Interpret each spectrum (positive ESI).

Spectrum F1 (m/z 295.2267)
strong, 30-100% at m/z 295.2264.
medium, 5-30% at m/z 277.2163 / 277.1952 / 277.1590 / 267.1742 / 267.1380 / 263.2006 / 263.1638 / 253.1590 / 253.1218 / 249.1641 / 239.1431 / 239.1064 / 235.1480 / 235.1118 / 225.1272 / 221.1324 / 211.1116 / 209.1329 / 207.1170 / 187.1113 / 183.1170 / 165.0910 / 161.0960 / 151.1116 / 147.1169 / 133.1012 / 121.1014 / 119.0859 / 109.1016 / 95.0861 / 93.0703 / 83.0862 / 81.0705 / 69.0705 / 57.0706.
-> Ion formula probably C18H31O3+. RT 758 s.

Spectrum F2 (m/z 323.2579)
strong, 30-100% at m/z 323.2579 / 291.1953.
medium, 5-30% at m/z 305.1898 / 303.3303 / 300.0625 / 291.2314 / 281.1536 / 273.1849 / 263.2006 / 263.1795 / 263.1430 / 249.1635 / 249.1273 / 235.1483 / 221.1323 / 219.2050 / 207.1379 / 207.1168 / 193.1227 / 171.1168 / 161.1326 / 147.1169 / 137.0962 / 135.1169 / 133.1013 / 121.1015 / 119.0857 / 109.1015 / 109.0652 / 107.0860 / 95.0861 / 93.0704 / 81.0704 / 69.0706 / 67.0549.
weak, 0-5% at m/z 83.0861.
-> Composition C20H35O3+; not identified further. RT 759 s.

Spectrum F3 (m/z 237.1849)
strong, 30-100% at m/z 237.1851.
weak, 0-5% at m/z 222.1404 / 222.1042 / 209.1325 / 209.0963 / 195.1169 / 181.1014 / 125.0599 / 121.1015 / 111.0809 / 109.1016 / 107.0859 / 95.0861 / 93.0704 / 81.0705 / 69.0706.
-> Ion C15H25O2+, likely [M+H]+ of C15H24O2; structure open. RT 761 s.

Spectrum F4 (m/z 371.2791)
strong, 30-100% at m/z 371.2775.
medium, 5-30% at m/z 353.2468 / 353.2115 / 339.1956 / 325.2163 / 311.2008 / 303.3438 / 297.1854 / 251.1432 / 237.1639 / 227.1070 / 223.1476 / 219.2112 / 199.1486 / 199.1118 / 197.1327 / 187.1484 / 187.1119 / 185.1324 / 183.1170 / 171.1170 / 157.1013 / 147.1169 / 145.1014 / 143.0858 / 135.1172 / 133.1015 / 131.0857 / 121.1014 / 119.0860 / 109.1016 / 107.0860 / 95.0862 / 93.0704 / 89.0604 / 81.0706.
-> Ion formula probably C21H39O5+. This spectrum alone may not be enough to confirm it. RT 766 s.
Peak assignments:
371.2775 = precursor
219.2112 = C16H27+
199.1486 = C15H19+
199.1118 = C14H15O+
197.1327 = C15H17+
187.1484 = C14H19+
187.1119 = C13H15O+
185.1324 = C14H17+
183.1170 = C14H15+
171.1170 = C13H15+
157.1013 = C12H13+
147.1169 = C11H15+
145.1014 = C11H13+
143.0858 = C11H11+
135.1172 = C10H15+
133.1015 = C10H13+
131.0857 = C10H11+
121.1014 = C9H13+
119.0860 = C9H11+
109.1016 = C8H13+
107.0860 = C8H11+
95.0862 = C7H11+
93.0704 = C7H9+
81.0706 = C6H9+

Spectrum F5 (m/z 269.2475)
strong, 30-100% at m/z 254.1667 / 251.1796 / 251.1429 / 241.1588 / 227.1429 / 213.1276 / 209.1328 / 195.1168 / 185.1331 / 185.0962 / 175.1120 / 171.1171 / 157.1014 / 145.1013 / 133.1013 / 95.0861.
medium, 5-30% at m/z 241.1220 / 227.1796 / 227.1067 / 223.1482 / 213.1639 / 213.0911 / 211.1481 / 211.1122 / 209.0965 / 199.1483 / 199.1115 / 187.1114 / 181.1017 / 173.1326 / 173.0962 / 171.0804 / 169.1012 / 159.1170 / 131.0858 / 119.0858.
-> Ion formula probably C17H33O2+. This spectrum alone may not be enough to confirm it. RT 767 s.

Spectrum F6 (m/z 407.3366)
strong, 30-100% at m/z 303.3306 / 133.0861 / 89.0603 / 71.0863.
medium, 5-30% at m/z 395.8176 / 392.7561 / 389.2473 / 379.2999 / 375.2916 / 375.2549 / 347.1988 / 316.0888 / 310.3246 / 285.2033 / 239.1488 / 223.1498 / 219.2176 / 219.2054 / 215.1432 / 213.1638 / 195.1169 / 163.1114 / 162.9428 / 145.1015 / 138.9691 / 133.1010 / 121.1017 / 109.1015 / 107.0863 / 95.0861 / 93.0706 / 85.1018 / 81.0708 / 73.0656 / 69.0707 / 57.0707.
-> Tentatively Laureth-5, CCCCCCCCCCCCOCCOCCOCCOCCOCCO or a related isomer (C22H46O6, [M+H]+). Class: Organooxygen compounds. RT 770 s.
Candidates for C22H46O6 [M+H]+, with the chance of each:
Laureth-5, CCCCCCCCCCCCOCCOCCOCCOCCOCCO, p=0.31
CCCCC(C)CCCCCCOCCOCCOCCOCCOCCO, p=0.08
CCCCCCCCCCC(C)OCCOCCOCCOCCOCCO, p=0.06
CCCCCCCCC(C)CCOCCOCCOCCOCCOCCO, p=0.03
other, p=0.52
Peak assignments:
239.1488 = C10H23O6+
213.1638 = C16H21+
163.1114 = C11H15O+
145.1015 = C11H13+
133.1010 = C10H13+
121.1017 = C9H13+
109.1015 = C8H13+
107.0863 = C8H11+
95.0861 = C7H11+
93.0706 = C7H9+
85.1018 = C6H13+
81.0708 = C6H9+
73.0656 = C4H9O+
71.0863 = C5H11+
69.0707 = C5H9+
57.0707 = C4H9+

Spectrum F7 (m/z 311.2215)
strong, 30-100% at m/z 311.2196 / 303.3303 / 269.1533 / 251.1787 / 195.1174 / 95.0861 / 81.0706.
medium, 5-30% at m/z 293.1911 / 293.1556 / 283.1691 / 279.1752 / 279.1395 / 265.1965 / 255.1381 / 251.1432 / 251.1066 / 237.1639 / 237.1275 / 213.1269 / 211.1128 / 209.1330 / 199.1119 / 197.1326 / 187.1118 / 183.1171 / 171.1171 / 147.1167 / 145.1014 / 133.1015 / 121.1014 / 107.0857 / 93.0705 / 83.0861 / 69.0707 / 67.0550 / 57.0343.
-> Ion formula probably C18H31O4+. RT 771 s.

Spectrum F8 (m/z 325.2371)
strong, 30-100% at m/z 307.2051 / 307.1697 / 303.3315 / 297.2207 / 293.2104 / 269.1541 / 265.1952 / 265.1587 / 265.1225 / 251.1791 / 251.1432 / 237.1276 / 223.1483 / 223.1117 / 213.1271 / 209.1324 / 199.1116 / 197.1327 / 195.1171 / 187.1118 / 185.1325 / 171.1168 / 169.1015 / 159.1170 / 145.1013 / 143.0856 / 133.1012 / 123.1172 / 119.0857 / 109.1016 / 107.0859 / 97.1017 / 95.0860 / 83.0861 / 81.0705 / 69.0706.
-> Ion formula probably C19H33O4+. This scan alone may not settle the call. RT 771 s.

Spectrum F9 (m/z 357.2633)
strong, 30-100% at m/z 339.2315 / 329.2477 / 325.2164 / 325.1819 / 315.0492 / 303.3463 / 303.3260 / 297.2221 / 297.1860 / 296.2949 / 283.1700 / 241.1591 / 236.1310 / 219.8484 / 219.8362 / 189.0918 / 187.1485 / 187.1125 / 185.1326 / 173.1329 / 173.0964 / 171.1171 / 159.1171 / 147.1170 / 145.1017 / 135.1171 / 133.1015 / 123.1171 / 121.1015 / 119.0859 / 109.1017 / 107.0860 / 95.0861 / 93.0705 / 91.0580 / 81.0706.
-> Ion formula probably C20H37O5+. This scan alone may not settle the call. RT 772 s.
Candidates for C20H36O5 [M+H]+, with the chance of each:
Lagochilin, CC1CCC2C(C)(CO)C(O)CCC2(C)C12CCC(CO)(CCO)O2, p=0.15
other, p=0.85
Peak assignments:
241.1591 = C17H21O+
189.0918 = C12H13O2+
187.1485 = C14H19+
187.1125 = C13H15O+
185.1326 = C14H17+
173.1329 = C13H17+
173.0964 = C12H13O+
171.1171 = C13H15+
159.1171 = C12H15+
147.1170 = C11H15+
145.1017 = C11H13+
135.1171 = C10H15+
133.1015 = C10H13+
123.1171 = C9H15+
121.1015 = C9H13+
119.0859 = C9H11+
109.1017 = C8H13+
107.0860 = C8H11+
95.0861 = C7H11+
93.0705 = C7H9+
81.0706 = C6H9+

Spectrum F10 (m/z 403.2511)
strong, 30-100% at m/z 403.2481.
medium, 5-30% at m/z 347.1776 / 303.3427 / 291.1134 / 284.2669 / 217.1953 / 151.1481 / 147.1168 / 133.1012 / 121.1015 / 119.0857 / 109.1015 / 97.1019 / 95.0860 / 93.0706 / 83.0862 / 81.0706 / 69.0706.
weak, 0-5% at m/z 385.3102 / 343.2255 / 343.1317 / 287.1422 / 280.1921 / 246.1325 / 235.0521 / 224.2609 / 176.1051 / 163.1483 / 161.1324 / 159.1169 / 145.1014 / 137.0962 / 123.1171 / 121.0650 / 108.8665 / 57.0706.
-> By mass alone: 163.1483 C12H19+, 161.1324 C12H17+, 159.1169 C12H15+, 151.1481 C11H19+, 147.1168 C11H15+, 145.1014 C11H13+, 133.1012 C10H13+, 123.1171 C9H15+, 121.1015 C9H13+, 121.0650 C8H9O+, 119.0857 C9H11+, 109.1015 C8H13+, 97.1019 C7H13+, 95.0860 C7H11+, 93.0706 C7H9+, 83.0862 C6H11+, 81.0706 C6H9+, 69.0706 C5H9+, 57.0706 C4H9+. RT 773 s.

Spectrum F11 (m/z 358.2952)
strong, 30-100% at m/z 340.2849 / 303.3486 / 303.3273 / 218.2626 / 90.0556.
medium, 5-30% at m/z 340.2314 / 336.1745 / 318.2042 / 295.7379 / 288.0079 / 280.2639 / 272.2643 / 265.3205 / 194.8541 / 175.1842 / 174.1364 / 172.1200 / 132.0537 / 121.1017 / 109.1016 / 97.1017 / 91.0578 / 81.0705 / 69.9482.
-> Ion formula probably C20H40NO4+. RT 776 s.

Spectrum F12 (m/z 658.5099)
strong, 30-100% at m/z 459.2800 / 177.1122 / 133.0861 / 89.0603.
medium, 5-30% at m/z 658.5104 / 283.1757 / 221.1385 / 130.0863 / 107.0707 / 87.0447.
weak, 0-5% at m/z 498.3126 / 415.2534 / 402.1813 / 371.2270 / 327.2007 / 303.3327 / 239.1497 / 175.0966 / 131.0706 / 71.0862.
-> Ion C33H72NO11+, likely [M+NH4]+ of C33H68O11; structure open. RT 777 s.
Candidates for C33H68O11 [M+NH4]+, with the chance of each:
C13-Alcohol-10-ethoxylate, CCCCCCCCCCCCCOCCOCCOCCOCCOCCOCCOCCOCCOCCOCCO, p=0.23
CCCCCCCCCCCC(C)OCCOCCOCCOCCOCCOCCOCCOCCOCCOCCO, p=0.20
CC(C)CCCCCCCCCCOCCOCCOCCOCCOCCOCCOCCOCCOCCOCCO, p=0.05
other, p=0.52
Peak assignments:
658.5104 = precursor
459.2800 = C20H43O11+
283.1757 = C12H27O7+
221.1385 = C10H21O5+
177.1122 = C8H17O4+
133.0861 = C6H13O3+
107.0707 = C4H11O3+
89.0603 = C4H9O2+
87.0447 = C4H7O2+

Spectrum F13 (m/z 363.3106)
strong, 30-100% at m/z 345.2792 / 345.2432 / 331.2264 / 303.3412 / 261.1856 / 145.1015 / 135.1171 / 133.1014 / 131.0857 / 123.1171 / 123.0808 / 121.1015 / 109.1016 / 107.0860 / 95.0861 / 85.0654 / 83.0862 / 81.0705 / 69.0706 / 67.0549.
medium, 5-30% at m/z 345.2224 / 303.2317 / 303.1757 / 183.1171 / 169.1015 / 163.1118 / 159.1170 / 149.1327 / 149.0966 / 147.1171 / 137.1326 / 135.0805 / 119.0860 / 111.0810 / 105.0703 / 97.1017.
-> By mass alone: 159.1170 C12H15+, 149.1327 C11H17+, 149.0966 C10H13O+, 147.1171 C11H15+, 145.1015 C11H13+, 137.1326 C10H17+, 135.1171 C10H15+, 133.1014 C10H13+, 131.0857 C10H11+, 123.1171 C9H15+, 123.0808 C8H11O+, 121.1015 C9H13+, 119.0860 C9H11+, 111.0810 C7H11O+, 109.1016 C8H13+, 107.0860 C8H11+, 105.0703 C8H9+, 97.1017 C7H13+, 95.0861 C7H11+, 85.0654 C5H9O+, 83.0862 C6H11+, 81.0705 C6H9+, 69.0706 C5H9+, 67.0549 C5H7+. RT 777 s.

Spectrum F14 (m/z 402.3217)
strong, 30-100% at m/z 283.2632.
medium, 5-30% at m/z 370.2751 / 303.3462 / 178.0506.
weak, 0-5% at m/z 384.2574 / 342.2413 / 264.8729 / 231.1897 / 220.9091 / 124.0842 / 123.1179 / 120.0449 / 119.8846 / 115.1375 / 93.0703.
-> Ion formula probably C22H44NO5+. This scan alone may not settle the call. RT 778 s.
Peak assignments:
283.2632 = C18H35O2+

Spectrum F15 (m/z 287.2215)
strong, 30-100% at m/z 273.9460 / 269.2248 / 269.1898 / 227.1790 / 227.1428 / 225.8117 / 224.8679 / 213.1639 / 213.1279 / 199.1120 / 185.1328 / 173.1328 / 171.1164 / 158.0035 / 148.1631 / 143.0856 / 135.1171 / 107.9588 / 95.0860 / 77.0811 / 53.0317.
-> Ion C16H31O4+, likely [M+H]+ of C16H30O4; structure open. RT 787 s.

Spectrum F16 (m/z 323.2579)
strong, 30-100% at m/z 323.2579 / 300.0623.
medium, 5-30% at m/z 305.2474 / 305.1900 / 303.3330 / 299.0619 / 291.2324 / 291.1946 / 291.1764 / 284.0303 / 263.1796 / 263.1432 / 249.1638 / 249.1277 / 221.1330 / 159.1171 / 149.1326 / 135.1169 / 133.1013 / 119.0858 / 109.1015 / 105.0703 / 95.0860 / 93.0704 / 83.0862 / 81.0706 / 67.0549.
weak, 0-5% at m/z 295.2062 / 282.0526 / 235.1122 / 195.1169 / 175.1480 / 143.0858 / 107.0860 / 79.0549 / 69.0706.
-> Composition C20H35O3+; not identified further. RT 789 s.

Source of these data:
Listed for the study as a whole: Synechococcus, environmental samples
Instrument: Orbitrap QExactive HF
Preparation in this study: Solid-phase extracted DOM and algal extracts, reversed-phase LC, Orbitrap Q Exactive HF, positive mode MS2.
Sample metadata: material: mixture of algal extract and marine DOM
Study: DOM Interlab-LCMS 2021 - lab15
